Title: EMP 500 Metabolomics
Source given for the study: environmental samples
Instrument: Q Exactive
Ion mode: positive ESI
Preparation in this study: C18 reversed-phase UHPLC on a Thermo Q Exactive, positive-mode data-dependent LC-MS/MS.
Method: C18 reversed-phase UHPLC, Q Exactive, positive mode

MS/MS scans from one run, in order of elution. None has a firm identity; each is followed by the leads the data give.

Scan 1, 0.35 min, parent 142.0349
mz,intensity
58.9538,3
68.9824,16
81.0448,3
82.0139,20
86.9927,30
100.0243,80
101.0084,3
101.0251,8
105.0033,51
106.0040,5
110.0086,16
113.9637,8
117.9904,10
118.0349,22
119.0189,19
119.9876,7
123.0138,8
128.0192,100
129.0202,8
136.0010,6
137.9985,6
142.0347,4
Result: Likely magnesium adduct ion: MgC4H8NO3+.

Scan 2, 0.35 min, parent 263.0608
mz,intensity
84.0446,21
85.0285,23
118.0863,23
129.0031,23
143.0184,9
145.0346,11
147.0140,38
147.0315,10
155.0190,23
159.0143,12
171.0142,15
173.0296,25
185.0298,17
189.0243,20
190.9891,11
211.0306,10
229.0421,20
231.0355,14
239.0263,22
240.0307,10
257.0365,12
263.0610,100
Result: Precursor loses CH4O to 231.0355. Low-mass fragments fit 84.0446 C4H6NO+.

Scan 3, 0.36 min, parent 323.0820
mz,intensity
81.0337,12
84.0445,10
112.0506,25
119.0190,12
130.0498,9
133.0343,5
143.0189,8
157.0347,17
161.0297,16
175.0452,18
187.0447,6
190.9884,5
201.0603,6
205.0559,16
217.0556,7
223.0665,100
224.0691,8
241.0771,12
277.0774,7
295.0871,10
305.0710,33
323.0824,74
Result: Precursor loses H2O to 305.0710, C6H10O5 to 161.0297. Low-mass fragments fit 130.0498 C5H8NO3+, 84.0445 C4H6NO+, 81.0337 C5H5O+.

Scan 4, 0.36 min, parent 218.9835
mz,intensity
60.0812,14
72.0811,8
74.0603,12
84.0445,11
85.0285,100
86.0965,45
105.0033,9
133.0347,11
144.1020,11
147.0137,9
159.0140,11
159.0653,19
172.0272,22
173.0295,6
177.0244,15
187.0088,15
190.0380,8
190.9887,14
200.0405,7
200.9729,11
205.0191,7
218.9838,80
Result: Tentative composition C6H5Cl2N4O+. This scan alone may not settle the call.

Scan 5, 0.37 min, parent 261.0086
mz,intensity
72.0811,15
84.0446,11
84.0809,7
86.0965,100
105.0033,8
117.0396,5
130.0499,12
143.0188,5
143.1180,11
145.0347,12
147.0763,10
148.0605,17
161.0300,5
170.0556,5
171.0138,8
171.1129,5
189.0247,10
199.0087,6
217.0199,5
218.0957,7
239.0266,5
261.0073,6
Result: Unassigned.

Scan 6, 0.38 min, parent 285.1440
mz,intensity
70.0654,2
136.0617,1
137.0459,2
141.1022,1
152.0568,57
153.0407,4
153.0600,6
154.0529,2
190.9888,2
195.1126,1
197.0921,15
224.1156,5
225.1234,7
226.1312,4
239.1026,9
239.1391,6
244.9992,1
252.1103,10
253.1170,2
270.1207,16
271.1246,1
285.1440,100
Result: Composition C13H21N2O5+; not identified further.

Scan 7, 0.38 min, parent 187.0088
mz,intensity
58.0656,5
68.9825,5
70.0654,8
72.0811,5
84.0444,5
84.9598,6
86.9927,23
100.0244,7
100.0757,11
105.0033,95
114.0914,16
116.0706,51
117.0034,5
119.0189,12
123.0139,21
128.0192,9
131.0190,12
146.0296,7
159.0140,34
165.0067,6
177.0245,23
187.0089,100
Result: Precursor loses CO to 159.0140.

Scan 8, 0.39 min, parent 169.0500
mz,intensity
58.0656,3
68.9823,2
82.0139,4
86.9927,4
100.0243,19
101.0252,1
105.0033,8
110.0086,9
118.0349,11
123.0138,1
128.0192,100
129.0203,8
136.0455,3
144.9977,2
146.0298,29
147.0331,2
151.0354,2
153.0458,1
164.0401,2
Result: Tentative composition C8H9O4+. This scan alone may not settle the call. Much of the strong signal is not assigned to this ion.

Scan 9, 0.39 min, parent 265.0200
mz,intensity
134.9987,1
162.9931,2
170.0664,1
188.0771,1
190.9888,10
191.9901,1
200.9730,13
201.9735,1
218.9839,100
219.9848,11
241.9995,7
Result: Reads as inorganic or metal-containing ion.

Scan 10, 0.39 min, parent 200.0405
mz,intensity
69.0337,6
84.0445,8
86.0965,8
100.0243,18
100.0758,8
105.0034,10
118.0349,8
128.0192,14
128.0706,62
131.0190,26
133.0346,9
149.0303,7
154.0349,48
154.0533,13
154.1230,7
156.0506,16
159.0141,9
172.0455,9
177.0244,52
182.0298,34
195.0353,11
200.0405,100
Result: Precursor loses H2O to 182.0298, CO to 172.0455, CO2 to 156.0506, CH2O2 to 154.0349.

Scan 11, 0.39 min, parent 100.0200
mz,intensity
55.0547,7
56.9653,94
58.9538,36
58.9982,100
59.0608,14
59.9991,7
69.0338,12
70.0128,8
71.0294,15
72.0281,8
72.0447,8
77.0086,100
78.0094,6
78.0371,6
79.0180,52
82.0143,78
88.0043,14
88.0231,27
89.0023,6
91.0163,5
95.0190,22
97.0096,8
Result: Unassigned.

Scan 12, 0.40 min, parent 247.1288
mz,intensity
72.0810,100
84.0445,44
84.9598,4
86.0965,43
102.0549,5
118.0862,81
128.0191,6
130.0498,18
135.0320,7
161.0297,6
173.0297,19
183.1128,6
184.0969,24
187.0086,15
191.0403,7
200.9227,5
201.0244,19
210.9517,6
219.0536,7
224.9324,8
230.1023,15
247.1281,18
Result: [M+H]+ of C10H18N2O5; best candidate, uncertain: gamma-glutamylvaline, CC(C)C(NC(=O)CCC(N)C(=O)O)C(=O)O. Class: Carboxylic acids and derivatives.
Annotated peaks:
- 72.0810: C4H10N+
- 84.0445: C4H6NO+
- 86.0965: C5H12N+
- 102.0549: C4H8NO2+
- 118.0862: C5H12NO2+
- 130.0498: C5H8NO3+
- 183.1128: C9H15N2O2+
- 184.0969: C9H14NO3+
- 230.1023: C10H16NO5+
- 247.1281: C10H19N2O5+ (precursor)
Possible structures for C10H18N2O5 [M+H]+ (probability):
- gamma-glutamylvaline, CC(C)C(NC(=O)CCC(N)C(=O)O)C(=O)O: 65%
- 2-amino-5-[[(1S)-1-carboxybutyl]amino]-5-oxopentanoic acid, CCCC(NC(=O)CCC(N)C(=O)O)C(=O)O: 4%
- none of these: 31%

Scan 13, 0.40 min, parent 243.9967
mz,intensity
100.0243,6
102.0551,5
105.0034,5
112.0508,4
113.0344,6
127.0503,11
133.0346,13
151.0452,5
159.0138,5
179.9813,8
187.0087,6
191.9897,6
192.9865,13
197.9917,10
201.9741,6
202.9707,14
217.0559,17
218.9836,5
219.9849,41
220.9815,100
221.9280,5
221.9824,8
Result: Reads as inorganic or metal-containing ion.

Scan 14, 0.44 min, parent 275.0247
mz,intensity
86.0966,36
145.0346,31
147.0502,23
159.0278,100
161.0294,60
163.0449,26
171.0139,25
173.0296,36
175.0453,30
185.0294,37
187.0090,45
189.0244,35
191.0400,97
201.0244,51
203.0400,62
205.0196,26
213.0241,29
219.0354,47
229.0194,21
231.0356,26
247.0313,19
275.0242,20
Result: Precursor loses CO2 to 231.0356, CH2O2 to 229.0194, C2H2O3 to 201.0244, C3H2O3 to 189.0244.

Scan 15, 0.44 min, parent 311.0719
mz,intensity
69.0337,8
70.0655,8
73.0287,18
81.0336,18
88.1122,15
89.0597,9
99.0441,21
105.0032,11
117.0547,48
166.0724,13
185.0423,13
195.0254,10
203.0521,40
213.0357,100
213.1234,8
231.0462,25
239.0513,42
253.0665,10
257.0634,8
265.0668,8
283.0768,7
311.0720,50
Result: Candidate ion formulas, none certain: C9H15N2O10+ (81% of fragment height); C10H19N2O5S2+ (89% of fragment height). Top candidate: [M+H]+ of C9H14N2O10. If C9H15N2O10+: fragments: 283.0768 C8H15N2O9+, 265.0668 C8H13N2O8+, 253.0665 C7H13N2O8+, 239.0513 C6H11N2O8+, 231.0462 C4H11N2O9+, 213.0357 C4H9N2O8+, 203.0521 C3H11N2O8+, 195.0254 C4H7N2O7+, 117.0547 C5H9O3+, 99.0441 C5H7O2+, 89.0597 C4H9O2+, 81.0336 C5H5O+, 73.0287 C3H5O2+, 70.0655 C4H8N+, 69.0337 C4H5O+.

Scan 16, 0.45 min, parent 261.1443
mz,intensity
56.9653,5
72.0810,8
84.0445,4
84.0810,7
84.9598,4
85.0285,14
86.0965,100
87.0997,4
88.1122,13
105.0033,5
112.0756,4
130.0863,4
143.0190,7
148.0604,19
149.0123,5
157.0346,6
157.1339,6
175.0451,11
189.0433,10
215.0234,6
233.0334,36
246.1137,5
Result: Likely formula C11H20N2O5 ([M+H]+, ion C11H21N2O5+). Class: Carboxylic acids and derivatives.
Annotated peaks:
- 72.0810: C4H10N+
- 84.0445: C4H6NO+
- 84.0810: C5H10N+
- 85.0285: C4H5O2+
- 86.0965: C5H12N+
- 88.1122: C5H14N+
- 112.0756: C6H10NO+
- 130.0863: C6H12NO2+
- 148.0604: C5H10NO4+
- 157.1339: C8H17N2O+
Possible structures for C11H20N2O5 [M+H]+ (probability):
- Leu-Glu, CC(C)CC(N)C(=O)NC(CCC(=O)O)C(=O)O: 14%
- none of these: 86%

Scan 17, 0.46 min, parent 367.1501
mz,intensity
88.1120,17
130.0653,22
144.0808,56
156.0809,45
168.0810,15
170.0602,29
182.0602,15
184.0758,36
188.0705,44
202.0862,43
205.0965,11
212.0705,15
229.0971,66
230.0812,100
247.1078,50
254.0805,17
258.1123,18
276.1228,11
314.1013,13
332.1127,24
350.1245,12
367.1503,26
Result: Candidate ion formulas, none certain: C17H23N2O7+ (96% of fragment height). Top candidate: [M+H]+ of C17H22N2O7. If C17H23N2O7+: fragments: 350.1245 C17H20NO7+, 332.1127 C17H18NO6+, 314.1013 C17H16NO5+, 276.1228 C15H18NO4+, 258.1123 C15H16NO3+, 254.0805 C15H12NO3+, 247.1078 C13H15N2O3+, 230.0812 C13H12NO3+, 229.0971 C13H13N2O2+, 205.0965 C11H13N2O2+, 202.0862 C12H12NO2+, 188.0705 C11H10NO2+, 184.0758 C12H10NO+, 182.0602 C12H8NO+, 170.0602 C11H8NO+, 168.0810 C12H10N+, 156.0809 C11H10N+, 144.0808 C10H10N+, 130.0653 C9H8N+, 88.1120 C5H14N+. Precursor loses NH3 to 350.1245, H2O + NH3 to 332.1127, C6H10O5 to 205.0965.

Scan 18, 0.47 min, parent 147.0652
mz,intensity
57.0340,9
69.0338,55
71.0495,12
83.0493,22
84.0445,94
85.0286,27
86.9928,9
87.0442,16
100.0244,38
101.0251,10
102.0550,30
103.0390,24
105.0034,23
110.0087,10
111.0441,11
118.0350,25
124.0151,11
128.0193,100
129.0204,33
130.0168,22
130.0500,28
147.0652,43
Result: Composition C6H11O4+; not identified further. Much of the strong signal is not assigned to this ion.

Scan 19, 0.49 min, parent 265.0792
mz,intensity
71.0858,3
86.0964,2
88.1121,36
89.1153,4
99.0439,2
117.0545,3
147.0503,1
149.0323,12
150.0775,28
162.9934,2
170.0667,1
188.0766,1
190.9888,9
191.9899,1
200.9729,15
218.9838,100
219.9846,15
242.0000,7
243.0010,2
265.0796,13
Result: Composition C10H14N2NaO5+; not identified further. This scan alone may not settle the call. Much of the strong signal is not assigned to this ion.

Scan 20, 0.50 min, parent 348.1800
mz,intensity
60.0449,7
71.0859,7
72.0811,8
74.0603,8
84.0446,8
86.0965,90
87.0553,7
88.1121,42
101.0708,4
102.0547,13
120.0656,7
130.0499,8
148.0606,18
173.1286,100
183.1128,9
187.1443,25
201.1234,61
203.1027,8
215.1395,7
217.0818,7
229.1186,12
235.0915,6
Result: Tentative composition C19H26NO5+. This scan alone may not settle the call. Much of the strong signal is not assigned to this ion.

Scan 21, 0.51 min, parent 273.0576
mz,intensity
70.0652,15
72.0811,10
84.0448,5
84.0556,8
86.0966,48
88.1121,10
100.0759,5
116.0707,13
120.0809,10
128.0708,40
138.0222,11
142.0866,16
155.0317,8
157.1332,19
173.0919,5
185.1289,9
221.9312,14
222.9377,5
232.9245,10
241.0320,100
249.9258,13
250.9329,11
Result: Candidate ion formulas, none certain: C7H17N2O5S2+ (65% of fragment height). Precursor loses CH4O to 241.0320. Low-mass fragments fit 72.0811 C4H10N+, 70.0652 C4H8N+.

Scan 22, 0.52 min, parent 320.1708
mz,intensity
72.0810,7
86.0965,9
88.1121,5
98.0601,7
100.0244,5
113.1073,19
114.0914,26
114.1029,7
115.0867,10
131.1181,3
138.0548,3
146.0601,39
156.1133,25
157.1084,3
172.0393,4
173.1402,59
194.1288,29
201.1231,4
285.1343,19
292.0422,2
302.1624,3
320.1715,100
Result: Tentative composition C15H22N5O3+.
Annotated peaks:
- 72.0810: C4H10N+
- 86.0965: C5H12N+
- 88.1121: C5H14N+
- 98.0601: C5H8NO+
- 113.1073: C6H13N2+
- 114.0914: C6H12NO+
- 114.1029: C5H12N3+
- 115.0867: C5H11N2O+
- 131.1181: C6H15N2O+
- 138.0548: C7H8NO2+
- 146.0601: C9H8NO+
- 156.1133: C7H14N3O+
- 157.1084: C6H13N4O+
- 172.0393: C10H6NO2+
- 173.1402: C7H17N4O+
- 194.1288: C10H16N3O+
- 201.1231: C9H17N2O3+
- 285.1343: C15H17N4O2+
- 302.1624: C15H20N5O2+
- 320.1715: C15H22N5O3+ (precursor)
Possible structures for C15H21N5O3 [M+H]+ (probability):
- 7-deoxy-desulfo-cylindrospermopsin, CC1C(O)CC2CC(Cc3cc(=O)[nH]c(=O)[nH]3)NC3=NCC1N32: 10%
- N=C(N)NCCCCNC(=O)CC12OC1(O)Nc1ccccc12 (in silico): 5%
- none of these: 85%
